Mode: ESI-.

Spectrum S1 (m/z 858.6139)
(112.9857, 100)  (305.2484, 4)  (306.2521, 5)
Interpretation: Tentative composition C47H87NO10P-. What was isolated is the M+2 isotope of that ion. Energy setting: 27.5.

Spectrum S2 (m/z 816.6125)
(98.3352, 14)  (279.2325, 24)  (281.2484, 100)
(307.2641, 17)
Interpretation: Likely the lipid PC O-36:2 (C44H86NO7P, [M+HCOO]-). (p = 0.82). Energy setting: 27.5.
Peak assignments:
307.2641 C20H35O2-
281.2484 C18H33O2-
279.2325 C18H31O2-

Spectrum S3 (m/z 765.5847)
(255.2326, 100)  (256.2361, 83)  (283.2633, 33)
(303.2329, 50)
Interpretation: Likely the lipid PC O-32:0 (C40H82NO7P, [M+HCOO]-). What was isolated is the M+1 isotope of that ion. (p = 0.81). Energy setting: 27.5.

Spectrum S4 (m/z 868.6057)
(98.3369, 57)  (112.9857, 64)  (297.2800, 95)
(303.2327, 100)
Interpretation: Tentative composition C48H87NO10P-. Energy setting: 27.5.
Peak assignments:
303.2327 C20H31O2-
297.2800 C19H37O2-

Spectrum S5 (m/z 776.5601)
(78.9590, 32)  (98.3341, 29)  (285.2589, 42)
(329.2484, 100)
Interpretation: Ion C45H79NO7P-, likely [M-H]- of C45H80NO7P; structure open. Class: Glycerophospholipids. (p = 0.82). Energy setting: 27.5.
Peak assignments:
329.2484 C22H33O2-
285.2589 C21H33-
78.9590 O3P-

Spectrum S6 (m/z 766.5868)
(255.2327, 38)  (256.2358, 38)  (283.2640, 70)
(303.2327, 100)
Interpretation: Likely the lipid PC O-32:0 (C40H82NO7P, [M+HCOO]-). What was isolated is the M+2 isotope of that ion. (p = 0.70). Energy setting: 27.5.

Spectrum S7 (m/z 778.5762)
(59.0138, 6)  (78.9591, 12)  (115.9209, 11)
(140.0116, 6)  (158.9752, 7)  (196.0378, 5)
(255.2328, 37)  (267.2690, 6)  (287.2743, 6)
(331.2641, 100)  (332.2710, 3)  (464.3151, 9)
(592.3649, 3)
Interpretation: Ion C45H81NO7P-, likely [M-H]- of C45H82NO7P; structure open. Class: Glycerophospholipids. (p = 0.81). Energy setting: 27.5.
Peak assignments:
464.3151 C23H47NO6P-
331.2641 C22H35O2-
287.2743 C21H35-
267.2690 C18H35O-
255.2328 C16H31O2-
196.0378 C5H11NO5P-
140.0116 C2H7NO4P-
78.9591 O3P-
59.0138 C2H3O2-

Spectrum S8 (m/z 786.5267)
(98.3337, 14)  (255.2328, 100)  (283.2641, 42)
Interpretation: Likely the lipid PE 34:0 (C39H78NO8P, [M-H+HCOONa]-). Another ion of the same compound would help confirm this. (p = 0.78). Energy setting: 27.5.
Peak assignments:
283.2641 C18H35O2-
255.2328 C16H31O2-

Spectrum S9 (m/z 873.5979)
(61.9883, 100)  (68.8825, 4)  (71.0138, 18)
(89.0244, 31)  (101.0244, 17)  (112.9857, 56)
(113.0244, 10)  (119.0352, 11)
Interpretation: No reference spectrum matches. Formula: undetermined. Energy setting: 27.5.

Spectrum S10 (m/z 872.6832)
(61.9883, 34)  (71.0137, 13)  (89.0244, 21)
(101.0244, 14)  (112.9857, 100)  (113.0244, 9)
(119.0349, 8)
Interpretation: Tentative composition C49H94NO11-. Some main peaks are unassigned, so the spectrum may be mixed. Energy setting: 27.5.

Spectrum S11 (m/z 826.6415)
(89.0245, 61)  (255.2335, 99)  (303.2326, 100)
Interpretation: Likely the lipid HexCer 39:2;O2 (C45H85NO8, [M+CH3COO]-). (p = 0.78). Energy setting: 27.5.
Peak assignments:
303.2326 C20H31O2-
255.2335 C16H31O2-
89.0245 C3H5O3-

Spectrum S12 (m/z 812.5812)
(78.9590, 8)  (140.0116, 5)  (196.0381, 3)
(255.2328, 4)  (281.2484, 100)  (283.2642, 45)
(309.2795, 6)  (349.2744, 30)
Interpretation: Ion C45H83NO9P-, likely [M-H]- of C45H84NO9P; structure open. (p = 0.76). Energy setting: 27.5.
Peak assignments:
349.2744 C22H37O3-
309.2795 C20H37O2-
283.2642 C18H35O2-
281.2484 C18H33O2-
140.0116 C2H7NO4P-
78.9590 O3P-
Candidates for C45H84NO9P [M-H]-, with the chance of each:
0.17 CCCCCCCCCCCCCCCCCC(=O)OCC(COP(=O)(O)OCCN)OC(=O)CCCCCCCCCCc1oc(CCCCC)c(C)c1C (in silico)
0.83 other

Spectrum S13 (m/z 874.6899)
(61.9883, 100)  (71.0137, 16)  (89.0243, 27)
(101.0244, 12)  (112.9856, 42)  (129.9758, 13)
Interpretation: Tentative composition C49H94NO11-. What was isolated is the M+2 isotope of that ion. (p = 0.74). Energy setting: 27.5.

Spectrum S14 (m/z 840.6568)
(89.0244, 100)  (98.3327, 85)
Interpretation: Tentative composition C48H90NO10-. Class: Sphingolipids. This scan alone may not settle the call. (p = 0.88). Energy setting: 27.5.
Peak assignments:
89.0244 C3H5O3-

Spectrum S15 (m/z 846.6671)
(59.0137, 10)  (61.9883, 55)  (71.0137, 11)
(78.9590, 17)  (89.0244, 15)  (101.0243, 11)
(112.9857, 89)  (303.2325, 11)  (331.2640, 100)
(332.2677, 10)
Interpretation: Tentative composition C47H92NO11-. (p = 0.72). Energy setting: 27.5.
Peak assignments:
331.2640 C22H35O2-
303.2325 C20H31O2-
101.0243 C4H5O3-
89.0244 C3H5O3-
71.0137 C3H3O2-
59.0137 C2H3O2-

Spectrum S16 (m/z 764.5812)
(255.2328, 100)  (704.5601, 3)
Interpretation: Ion C41H83NO9P-, likely [M+HCOO]- of C40H82NO7P; structure open. Class: Glycerophospholipids. (p = 0.96). Energy setting: 27.5.
Peak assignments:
255.2328 C16H31O2-

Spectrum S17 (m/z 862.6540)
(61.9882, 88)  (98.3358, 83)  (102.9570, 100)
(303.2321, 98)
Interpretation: Tentative composition C47H93NO10P-. (p = 0.55). Energy setting: 27.5.
Peak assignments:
303.2321 C20H31O2-

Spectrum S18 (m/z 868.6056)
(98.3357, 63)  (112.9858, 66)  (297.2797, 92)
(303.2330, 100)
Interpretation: Tentative composition C48H87NO10P-. Energy setting: 27.5.
Peak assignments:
303.2330 C20H31O2-
297.2797 C19H37O2-

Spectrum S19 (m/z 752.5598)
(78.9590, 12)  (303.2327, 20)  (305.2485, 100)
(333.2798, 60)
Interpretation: Ion C43H79NO7P-, likely [M-H]- of C43H80NO7P; structure open. Class: Glycerophospholipids. (p = 0.90). Energy setting: 27.5.
Peak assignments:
333.2798 C22H37O2-
305.2485 C20H33O2-
303.2327 C20H31O2-
78.9590 O3P-
